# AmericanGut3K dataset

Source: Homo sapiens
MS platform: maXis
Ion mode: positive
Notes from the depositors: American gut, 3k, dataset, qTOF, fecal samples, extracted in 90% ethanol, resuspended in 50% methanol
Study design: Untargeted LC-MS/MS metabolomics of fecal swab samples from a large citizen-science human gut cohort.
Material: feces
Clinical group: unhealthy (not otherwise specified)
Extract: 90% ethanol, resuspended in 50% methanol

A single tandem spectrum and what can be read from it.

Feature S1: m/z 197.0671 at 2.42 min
106.9991/42
131.0574/30
136.0447/33
140.0447/423 <C5H6N3O2+ (loss of C2H3NO)>
147.0337/64
158.0580/55
168.9273/31
174.9736/74
179.0567/60 <C7H7N4O2+ (loss of H2O)>
179.0802/28
185.0990/63
186.9922/31
197.0677/999 <precursor>
Annotation?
[M+H]+ of C7H8N4O3; best candidate, uncertain: 1,7-dimethyluric acid, Cn1c(=O)[nH]c2[nH]c(=O)n(C)c2c1=O.
Candidates for C7H8N4O3 [M+H]+, with the chance of each: 1,7-dimethyluric acid, Cn1c(=O)[nH]c2[nH]c(=O)n(C)c2c1=O: 0.56; 1,9-dimethyluric acid, Cn1c(=O)[nH]c2c([nH]c(=O)n2C)c1=O: 0.06; other: 0.38
